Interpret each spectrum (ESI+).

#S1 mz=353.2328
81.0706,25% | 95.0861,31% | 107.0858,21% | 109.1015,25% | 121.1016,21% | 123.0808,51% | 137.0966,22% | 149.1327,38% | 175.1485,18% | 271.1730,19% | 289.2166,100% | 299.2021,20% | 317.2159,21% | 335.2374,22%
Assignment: Likely formula C20H32O5 ([M+H]+, ion C20H33O5+). Class: Prenol lipids. Observed at 15.1 min.
Peak formulas, by exact mass: m/z 81.0706 C6H9+ | m/z 95.0861 C7H11+ | m/z 107.0858 C8H11+ | m/z 109.1015 C8H13+ | m/z 121.1016 C9H13+ | m/z 123.0808 C8H11O+ | m/z 137.0966 C9H13O+ | m/z 149.1327 C11H17+ | m/z 175.1485 C13H19+ | m/z 289.2166 C19H29O2+ | m/z 299.2021 C20H27O2+

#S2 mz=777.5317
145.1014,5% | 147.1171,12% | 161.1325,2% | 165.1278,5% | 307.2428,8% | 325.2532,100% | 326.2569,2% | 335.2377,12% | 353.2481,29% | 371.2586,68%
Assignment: Ion formula probably C48H73O8+. Observed at 15.5 min.
Peak formulas, by exact mass: m/z 145.1014 C11H13+ | m/z 147.1171 C11H15+ | m/z 165.1278 C11H17O+ | m/z 307.2428 C23H31+ | m/z 325.2532 C23H33O+ | m/z 335.2377 C24H31O+ | m/z 353.2481 C24H33O2+ | m/z 371.2586 C24H35O3+

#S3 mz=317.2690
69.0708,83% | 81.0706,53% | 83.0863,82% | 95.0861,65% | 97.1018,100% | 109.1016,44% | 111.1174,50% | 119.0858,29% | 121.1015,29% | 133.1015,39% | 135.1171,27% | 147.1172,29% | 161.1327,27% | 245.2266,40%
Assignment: Likely 9,10-Dihydroxystearic acid, CCCCCCCCC(O)C(O)CCCCCCCC(=O)O or a close isomer (C18H36O4, [M+H]+). Class: Fatty Acyls. Observed at 15.3 min.
Peak formulas, by exact mass: m/z 69.0708 C5H9+ | m/z 81.0706 C6H9+ | m/z 83.0863 C6H11+ | m/z 95.0861 C7H11+ | m/z 97.1018 C7H13+ | m/z 109.1016 C8H13+ | m/z 111.1174 C8H15+ | m/z 119.0858 C9H11+ | m/z 121.1015 C9H13+ | m/z 133.1015 C10H13+ | m/z 135.1171 C10H15+ | m/z 147.1172 C11H15+ | m/z 161.1327 C12H17+ | m/z 245.2266 C18H29+

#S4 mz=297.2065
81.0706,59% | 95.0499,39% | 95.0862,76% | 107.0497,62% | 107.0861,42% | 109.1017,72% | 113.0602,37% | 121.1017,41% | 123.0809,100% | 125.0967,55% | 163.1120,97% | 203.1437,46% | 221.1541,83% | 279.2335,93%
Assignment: Ion formula probably C17H29O4+. Observed at 15.2 min.
Peak formulas, by exact mass: m/z 81.0706 C6H9+ | m/z 95.0499 C6H7O+ | m/z 95.0862 C7H11+ | m/z 107.0497 C7H7O+ | m/z 107.0861 C8H11+ | m/z 109.1017 C8H13+ | m/z 113.0602 C6H9O2+ | m/z 121.1017 C9H13+ | m/z 123.0809 C8H11O+ | m/z 125.0967 C8H13O+ | m/z 163.1120 C11H15O+ | m/z 203.1437 C14H19O+ | m/z 221.1541 C14H21O2+

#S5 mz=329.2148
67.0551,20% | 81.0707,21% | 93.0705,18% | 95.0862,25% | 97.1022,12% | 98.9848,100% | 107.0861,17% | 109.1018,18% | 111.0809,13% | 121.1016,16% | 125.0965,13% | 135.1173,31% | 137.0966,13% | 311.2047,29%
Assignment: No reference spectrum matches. Formula: undetermined. Mass differences fit H2O to 311.2047. Low-mass fragments fit 135.1173 C10H15+, 121.1016 C9H13+, 109.1018 C8H13+, 107.0861 C8H11+, 97.1022 C7H13+, 95.0862 C7H11+, 93.0705 C7H9+, 81.0707 C6H9+, 67.0551 C5H7+. Observed at 15.2 min.

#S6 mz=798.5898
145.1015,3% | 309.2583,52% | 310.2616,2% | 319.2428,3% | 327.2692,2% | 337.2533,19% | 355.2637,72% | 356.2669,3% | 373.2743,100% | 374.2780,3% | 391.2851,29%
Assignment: Likely 12-Ketolithocholic acid, CC(CCC(=O)O)C1CCC2C3CCC4CC(O)CCC4(C)C3CC(=O)C12C or a close isomer (C24H38O4, [2M+NH4]+). Class: Steroids and steroid derivatives. This ion alone may not settle the call. Observed at 15.2 min.
Peak formulas, by exact mass: m/z 309.2583 C23H33+ | m/z 337.2533 C24H33O+ | m/z 355.2637 C24H35O2+ | m/z 373.2743 C24H37O3+ | m/z 391.2851 C24H39O4+

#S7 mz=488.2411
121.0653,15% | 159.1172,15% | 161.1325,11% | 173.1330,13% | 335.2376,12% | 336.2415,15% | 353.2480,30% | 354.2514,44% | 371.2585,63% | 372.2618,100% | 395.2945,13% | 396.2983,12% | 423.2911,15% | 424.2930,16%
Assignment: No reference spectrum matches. Formula: undetermined. Low-mass fragments fit 173.1330 C13H17+, 161.1325 C12H17+, 159.1172 C12H15+. Observed at 15.4 min.

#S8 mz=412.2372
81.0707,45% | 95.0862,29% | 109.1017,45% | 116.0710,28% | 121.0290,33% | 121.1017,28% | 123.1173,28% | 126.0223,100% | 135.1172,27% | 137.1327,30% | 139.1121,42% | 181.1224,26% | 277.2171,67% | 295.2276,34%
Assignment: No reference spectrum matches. Formula: undetermined. Low-mass fragments fit 137.1327 C10H17+, 135.1172 C10H15+, 123.1173 C9H15+, 121.1017 C9H13+, 116.0710 C5H10NO2+, 109.1017 C8H13+, 95.0862 C7H11+, 81.0707 C6H9+. Observed at 15.2 min.

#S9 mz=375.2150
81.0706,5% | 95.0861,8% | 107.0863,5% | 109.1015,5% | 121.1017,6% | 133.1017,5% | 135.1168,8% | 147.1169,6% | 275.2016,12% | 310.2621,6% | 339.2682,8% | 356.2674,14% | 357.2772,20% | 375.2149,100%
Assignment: Likely formula C20H32O5 ([M+Na]+, ion C20H32NaO5+). This ion alone may not settle the call. Observed at 15.3 min.
Peak formulas, by exact mass: m/z 81.0706 C6H9+ | m/z 95.0861 C7H11+ | m/z 107.0863 C8H11+ | m/z 109.1015 C8H13+ | m/z 121.1017 C9H13+ | m/z 133.1017 C10H13+ | m/z 135.1168 C10H15+ | m/z 147.1169 C11H15+ | m/z 275.2016 C18H27O2+ | m/z 375.2149 C20H32NaO5+ (precursor)

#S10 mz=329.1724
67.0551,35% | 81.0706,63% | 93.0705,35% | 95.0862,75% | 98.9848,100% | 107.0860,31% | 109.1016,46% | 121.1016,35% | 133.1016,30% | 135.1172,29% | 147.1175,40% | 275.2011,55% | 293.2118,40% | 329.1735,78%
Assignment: Likely formula C18H26O4 ([M+Na]+, ion C18H26NaO4+). This ion alone may not settle the call. Observed at 14.9 min.
Peak formulas, by exact mass: m/z 67.0551 C5H7+ | m/z 81.0706 C6H9+ | m/z 93.0705 C7H9+ | m/z 95.0862 C7H11+ | m/z 107.0860 C8H11+ | m/z 109.1016 C8H13+ | m/z 121.1016 C9H13+ | m/z 133.1016 C10H13+ | m/z 135.1172 C10H15+ | m/z 147.1175 C11H15+ | m/z 329.1735 C18H26NaO4+ (precursor)

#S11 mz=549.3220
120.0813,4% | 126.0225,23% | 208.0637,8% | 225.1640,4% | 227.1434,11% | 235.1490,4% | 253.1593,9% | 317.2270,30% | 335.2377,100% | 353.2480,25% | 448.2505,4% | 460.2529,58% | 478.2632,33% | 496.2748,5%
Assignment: Ion formula probably C26H49N2O8S+. This ion alone may not settle the call. Observed at 15.0 min.
Peak formulas, by exact mass: m/z 120.0813 C8H10N+ | m/z 126.0225 C2H8NO3S+ | m/z 227.1434 C16H19O+ | m/z 317.2270 C16H33N2O2S+ | m/z 460.2529 C26H38NO4S+ | m/z 478.2632 C26H40NO5S+ | m/z 496.2748 C26H42NO6S+

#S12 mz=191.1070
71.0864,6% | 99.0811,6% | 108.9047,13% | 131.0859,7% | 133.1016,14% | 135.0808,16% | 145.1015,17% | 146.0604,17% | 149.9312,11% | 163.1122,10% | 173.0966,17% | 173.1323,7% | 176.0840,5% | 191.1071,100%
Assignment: Likely formula C12H14O2 ([M+H]+, ion C12H15O2+). Observed at 14.9 min.
Peak formulas, by exact mass: m/z 71.0864 C5H11+ | m/z 99.0811 C6H11O+ | m/z 131.0859 C10H11+ | m/z 133.1016 C10H13+ | m/z 135.0808 C9H11O+ | m/z 145.1015 C11H13+ | m/z 163.1122 C11H15O+ | m/z 173.0966 C12H13O+ | m/z 176.0840 C11H12O2+• | m/z 191.1071 C12H15O2+ (precursor)
Candidates for C12H14O2 [M+H]+, with the chance of each: Ligustilide, CCCC=C1OC(=O)C2=C1CCC=C2: 0.27 | 2-methylidene-6-oxatetracyclo[6.4.0.01,5.03,8]dodecan-7-one, C=C1C2CC3OC(=O)C24CCCCC134: 0.06 | none of these: 0.67

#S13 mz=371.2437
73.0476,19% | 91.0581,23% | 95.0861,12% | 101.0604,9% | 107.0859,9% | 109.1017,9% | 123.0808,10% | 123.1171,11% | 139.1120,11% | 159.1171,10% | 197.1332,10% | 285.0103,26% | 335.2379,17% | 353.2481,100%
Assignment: Ion formula C20H35O6+; adduct and structure open. This ion alone may not settle the call. Some main peaks are unassigned, so the spectrum may be mixed. Observed at 15.2 min.

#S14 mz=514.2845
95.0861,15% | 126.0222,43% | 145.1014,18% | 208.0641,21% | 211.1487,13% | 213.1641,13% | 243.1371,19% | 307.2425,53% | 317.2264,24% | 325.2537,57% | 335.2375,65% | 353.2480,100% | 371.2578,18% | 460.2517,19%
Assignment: Likely CC(CCC(=O)NCCS(=O)(=O)O)C1CCC2C3C(O)CC4CC(O)CCC4(C)C3CC(=O)C12C or a close isomer (C26H43NO7S, [M+H]+). Class: Steroids and steroid derivatives. Observed at 15.4 min.
Peak formulas, by exact mass: m/z 95.0861 C7H11+ | m/z 126.0222 C2H8NO3S+ | m/z 145.1014 C11H13+ | m/z 208.0641 C7H14NO4S+ | m/z 211.1487 C16H19+ | m/z 213.1641 C16H21+ | m/z 307.2425 C23H31+ | m/z 317.2264 C24H29+ | m/z 325.2537 C23H33O+ | m/z 335.2375 C24H31O+ | m/z 353.2480 C24H33O2+ | m/z 371.2578 C24H35O3+ | m/z 460.2517 C26H38NO4S+
Candidates for C26H43NO7S [M+H]+, with the chance of each: CC(CCC(=O)NCCS(=O)(=O)O)C1CCC2C3C(O)CC4CC(O)CCC4(C)C3CC(=O)C12C: 0.17 | none of these: 0.83

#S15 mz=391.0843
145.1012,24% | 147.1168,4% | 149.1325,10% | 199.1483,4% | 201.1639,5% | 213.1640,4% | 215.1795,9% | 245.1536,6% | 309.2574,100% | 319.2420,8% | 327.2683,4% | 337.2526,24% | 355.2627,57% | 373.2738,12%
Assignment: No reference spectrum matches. Formula: undetermined. Low-mass fragments fit 149.1325 C11H17+, 145.1012 C11H13+. Observed at 15.2 min.

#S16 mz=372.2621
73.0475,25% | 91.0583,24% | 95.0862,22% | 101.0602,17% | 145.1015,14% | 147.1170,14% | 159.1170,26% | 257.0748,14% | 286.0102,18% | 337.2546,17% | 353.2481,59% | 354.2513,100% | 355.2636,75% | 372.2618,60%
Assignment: Ion formula C24H35O3+; adduct and structure open. The selected precursor is its M+1 isotope peak. Observed at 15.2 min.

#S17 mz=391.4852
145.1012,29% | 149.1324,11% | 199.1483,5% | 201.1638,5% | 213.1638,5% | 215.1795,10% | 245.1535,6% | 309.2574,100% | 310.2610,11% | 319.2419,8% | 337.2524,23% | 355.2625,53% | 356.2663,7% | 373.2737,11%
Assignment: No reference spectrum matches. Formula: undetermined. Low-mass fragments fit 149.1324 C11H17+, 145.1012 C11H13+. Observed at 15.2 min.

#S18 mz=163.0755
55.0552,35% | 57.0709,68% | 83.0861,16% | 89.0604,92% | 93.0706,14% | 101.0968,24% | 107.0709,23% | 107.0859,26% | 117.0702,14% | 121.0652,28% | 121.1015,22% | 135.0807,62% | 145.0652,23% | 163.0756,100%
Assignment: Ion formula C10H11O2+; adduct and structure open. Observed at 14.9 min.

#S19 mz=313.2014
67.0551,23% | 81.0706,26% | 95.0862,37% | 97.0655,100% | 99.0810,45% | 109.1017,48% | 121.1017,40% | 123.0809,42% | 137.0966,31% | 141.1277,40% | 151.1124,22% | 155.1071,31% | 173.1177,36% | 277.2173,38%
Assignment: Likely formula C17H28O5 ([M+H]+, ion C17H29O5+). Observed at 15.1 min.
Peak formulas, by exact mass: m/z 67.0551 C5H7+ | m/z 81.0706 C6H9+ | m/z 95.0862 C7H11+ | m/z 97.0655 C6H9O+ | m/z 99.0810 C6H11O+ | m/z 109.1017 C8H13+ | m/z 121.1017 C9H13+ | m/z 123.0809 C8H11O+ | m/z 137.0966 C9H13O+ | m/z 141.1277 C9H17O+ | m/z 151.1124 C10H15O+ | m/z 155.1071 C9H15O2+ | m/z 173.1177 C9H17O3+

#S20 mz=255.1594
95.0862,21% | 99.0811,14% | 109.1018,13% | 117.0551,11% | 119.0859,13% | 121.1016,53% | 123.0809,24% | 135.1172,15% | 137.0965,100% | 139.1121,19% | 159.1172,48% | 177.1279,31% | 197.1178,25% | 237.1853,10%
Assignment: Likely formula C14H22O4 ([M+H]+, ion C14H23O4+). This scan alone may not settle the call. Observed at 15.2 min.
Peak formulas, by exact mass: m/z 95.0862 C7H11+ | m/z 99.0811 C6H11O+ | m/z 109.1018 C8H13+ | m/z 117.0551 C5H9O3+ | m/z 119.0859 C9H11+ | m/z 121.1016 C9H13+ | m/z 123.0809 C8H11O+ | m/z 135.1172 C10H15+ | m/z 137.0965 C9H13O+ | m/z 139.1121 C9H15O+ | m/z 159.1172 C12H15+ | m/z 177.1279 C12H17O+ | m/z 197.1178 C11H17O3+
Candidates for C14H22O4 [M+H]+, with the chance of each: ditert-butyl (2Z,4E)-hexa-2,4-dienedioate, CC(C)(C)OC(=O)C=CC=CC(=O)OC(C)(C)C: 0.05 | CC(C)(C)OC(=O)C12CCC(C)(C(=O)O1)C2(C)C: 0.05 | none of these: 0.90

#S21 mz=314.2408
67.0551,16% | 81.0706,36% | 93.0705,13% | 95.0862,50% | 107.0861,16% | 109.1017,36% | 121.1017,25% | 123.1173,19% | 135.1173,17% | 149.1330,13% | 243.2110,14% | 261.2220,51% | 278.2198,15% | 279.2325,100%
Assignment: Ion formula probably C18H33O4+. The selected precursor is its M+1 isotope peak. Observed at 14.9 min.

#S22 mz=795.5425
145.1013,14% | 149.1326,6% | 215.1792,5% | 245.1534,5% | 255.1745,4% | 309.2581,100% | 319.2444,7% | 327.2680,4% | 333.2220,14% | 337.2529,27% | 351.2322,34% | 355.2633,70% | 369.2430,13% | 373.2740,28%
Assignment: Ion formula probably C48H75O9+. This ion alone may not settle the call. Observed at 15.2 min.
Peak formulas, by exact mass: m/z 145.1013 C11H13+ | m/z 149.1326 C11H17+ | m/z 215.1792 C16H23+ | m/z 245.1534 C16H21O2+ | m/z 309.2581 C23H33+ | m/z 319.2444 C24H31+ | m/z 327.2680 C23H35O+ | m/z 333.2220 C24H29O+ | m/z 337.2529 C24H33O+ | m/z 351.2322 C24H31O2+ | m/z 355.2633 C24H35O2+ | m/z 369.2430 C24H33O3+ | m/z 373.2740 C24H37O3+

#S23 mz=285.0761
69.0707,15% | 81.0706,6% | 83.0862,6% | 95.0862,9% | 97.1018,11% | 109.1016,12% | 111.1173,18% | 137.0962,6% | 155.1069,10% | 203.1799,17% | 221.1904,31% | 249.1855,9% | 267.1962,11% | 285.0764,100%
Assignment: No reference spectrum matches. Formula: undetermined. Low-mass fragments fit 83.0862 C6H11+, 81.0706 C6H9+, 69.0707 C5H9+. Observed at 15.0 min.

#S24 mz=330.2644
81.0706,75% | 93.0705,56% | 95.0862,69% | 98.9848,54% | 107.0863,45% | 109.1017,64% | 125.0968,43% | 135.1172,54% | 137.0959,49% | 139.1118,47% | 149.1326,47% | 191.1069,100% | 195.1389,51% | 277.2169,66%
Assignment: Likely formula C18H32O4 ([M+NH4]+, ion C18H36NO4+). Observed at 15.4 min.
Peak formulas, by exact mass: m/z 81.0706 C6H9+ | m/z 93.0705 C7H9+ | m/z 95.0862 C7H11+ | m/z 107.0863 C8H11+ | m/z 109.1017 C8H13+ | m/z 125.0968 C8H13O+ | m/z 135.1172 C10H15+ | m/z 137.0959 C9H13O+ | m/z 139.1118 C9H15O+ | m/z 149.1326 C11H17+ | m/z 277.2169 C18H29O2+

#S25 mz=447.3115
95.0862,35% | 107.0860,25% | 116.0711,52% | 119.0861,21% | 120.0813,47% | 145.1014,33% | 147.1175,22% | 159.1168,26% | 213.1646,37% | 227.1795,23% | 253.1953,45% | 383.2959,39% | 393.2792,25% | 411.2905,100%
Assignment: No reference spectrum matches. Formula: undetermined. Mass differences fit 2 H2O to 411.2905, 3 H2O to 393.2792, CH2O2 + H2O to 383.2959. Low-mass fragments fit 159.1168 C12H15+, 147.1175 C11H15+, 145.1014 C11H13+, 120.0813 C8H10N+, 119.0861 C9H11+, 116.0711 C5H10NO2+, 107.0860 C8H11+, 95.0862 C7H11+. Possible markers: 120.0813 (phenylalanine immonium). Observed at 15.0 min.

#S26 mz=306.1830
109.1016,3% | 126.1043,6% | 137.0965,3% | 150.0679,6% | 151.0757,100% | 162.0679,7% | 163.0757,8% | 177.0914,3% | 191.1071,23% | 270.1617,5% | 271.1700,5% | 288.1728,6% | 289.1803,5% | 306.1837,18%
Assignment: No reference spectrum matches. Formula candidates: C16H24N3O3+ 0.55. If right, neutral C16H23N3O3, [M+H]+. Under C16H24N3O3+: fragments: 288.1728 C16H22N3O2+, 270.1617 C16H20N3O+, 191.1071 C12H15O2+, 163.0757 C10H11O2+, 151.0757 C9H11O2+. Observed at 15.0 min.

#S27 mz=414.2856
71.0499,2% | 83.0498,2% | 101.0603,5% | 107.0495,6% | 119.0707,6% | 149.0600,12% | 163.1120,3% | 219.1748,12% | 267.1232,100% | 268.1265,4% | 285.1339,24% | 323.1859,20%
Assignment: Ion formula C22H40NO6+; adduct and structure open. Some main peaks are unassigned, so the spectrum may be mixed. Observed at 14.9 min.

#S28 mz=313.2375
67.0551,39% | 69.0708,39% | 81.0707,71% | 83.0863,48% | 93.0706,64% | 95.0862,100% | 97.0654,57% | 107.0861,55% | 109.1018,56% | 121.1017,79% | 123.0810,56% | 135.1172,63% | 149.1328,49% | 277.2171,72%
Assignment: A weak lead: FA 18:1;O3, C18H34O5, [M+H-H2O]+. Observed at 15.0 min.
Peak formulas, by exact mass: m/z 67.0551 C5H7+ | m/z 69.0708 C5H9+ | m/z 81.0707 C6H9+ | m/z 83.0863 C6H11+ | m/z 93.0706 C7H9+ | m/z 95.0862 C7H11+ | m/z 97.0654 C6H9O+ | m/z 107.0861 C8H11+ | m/z 109.1018 C8H13+ | m/z 121.1017 C9H13+ | m/z 123.0810 C8H11O+ | m/z 135.1172 C10H15+ | m/z 149.1328 C11H17+ | m/z 277.2171 C18H29O2+

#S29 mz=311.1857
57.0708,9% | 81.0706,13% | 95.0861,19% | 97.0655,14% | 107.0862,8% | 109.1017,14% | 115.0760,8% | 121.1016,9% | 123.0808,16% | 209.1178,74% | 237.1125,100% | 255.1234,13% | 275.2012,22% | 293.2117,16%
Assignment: Likely formula C17H26O5 ([M+H]+, ion C17H27O5+). Observed at 15.0 min.
Peak formulas, by exact mass: m/z 57.0708 C4H9+ | m/z 81.0706 C6H9+ | m/z 95.0861 C7H11+ | m/z 97.0655 C6H9O+ | m/z 107.0862 C8H11+ | m/z 109.1017 C8H13+ | m/z 115.0760 C6H11O2+ | m/z 121.1016 C9H13+ | m/z 123.0808 C8H11O+ | m/z 209.1178 C12H17O3+ | m/z 237.1125 C13H17O4+ | m/z 255.1234 C13H19O5+

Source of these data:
Sample origin: Mus musculus
Instrument: Q-Exactive
Study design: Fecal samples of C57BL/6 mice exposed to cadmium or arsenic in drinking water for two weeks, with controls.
Material: feces
Strain: C57BL/6
Medium: drinking water
Method: nanoLC Q-Exactive positive DDA
Time: 2 weeks exposure
Data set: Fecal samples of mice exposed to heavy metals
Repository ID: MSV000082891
